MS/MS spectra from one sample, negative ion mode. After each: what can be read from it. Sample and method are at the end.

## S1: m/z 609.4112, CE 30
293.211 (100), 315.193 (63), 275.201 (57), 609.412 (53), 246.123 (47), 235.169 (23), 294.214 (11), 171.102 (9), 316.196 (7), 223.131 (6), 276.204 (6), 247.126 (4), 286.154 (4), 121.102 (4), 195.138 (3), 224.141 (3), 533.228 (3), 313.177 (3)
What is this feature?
Best ion formula, uncertain: C36H58NaO6-. Another ion of the same compound would help confirm this. Confidence 0.88. Retention time: 4.5 min.
Fragment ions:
- 171.102 C9H15O3-
- 223.131 C11H20NaO3-
- 235.169 C15H23O2-
- 246.123 C13H19NaO3-•
- 275.201 C18H27O2-
- 293.211 C18H29O3-
- 315.193 C18H28NaO3-
- 609.412 C36H58NaO6- precursor

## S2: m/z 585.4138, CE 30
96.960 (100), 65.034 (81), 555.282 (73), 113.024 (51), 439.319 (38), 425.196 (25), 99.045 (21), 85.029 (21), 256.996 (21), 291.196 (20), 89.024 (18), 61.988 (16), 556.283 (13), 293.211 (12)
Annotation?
Best ion formula, uncertain: C36H57O6-. Another ion of the same compound would help confirm this. Retention time: 4.5 min.

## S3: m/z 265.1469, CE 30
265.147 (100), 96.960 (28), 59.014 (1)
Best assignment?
Likely Dodecyl sulfate, CCCCCCCCCCCCOS(=O)(=O)O or a close isomer (C12H26O4S, [M-H]-). Likely class: Organic sulfuric acids and derivatives. Confidence 0.80. Retention time: 4.5 min.
Ranked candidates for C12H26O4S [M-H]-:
- Dodecyl sulfate, CCCCCCCCCCCCOS(=O)(=O)O 0.80
- none of these 0.20
Fragment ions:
- 59.014 C2H3O2-
- 96.960 HO4S- (C12H24 lost)
- 265.147 C12H25O4S- precursor

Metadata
Organism: Medicago sativa (alfalfa silage)
Instrument: Thermo Orbitrap Exploris 120
Preparation in this study: Freeze-dried silage extracted with methanol:acetonitrile:water (2:2:1) with internal standards, sonicated. Kinetex C18 UPLC, Orbitrap Exploris 120, positive and negative ESI, data-dependent MS/MS.
Treatment: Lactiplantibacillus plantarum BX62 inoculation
Method: negative mode
Material: alfalfa silage
Run details: chromatography: Reversed phase; Phenomenex Kinetex HILIC (50 x 2.1 mm, 2.6 μm); factor: BX62 inoculation
Project: Silage-derived flavonoids reprogram rumen microbiota to improve milk fat synthesis via rumen-mammary gland axis
Repository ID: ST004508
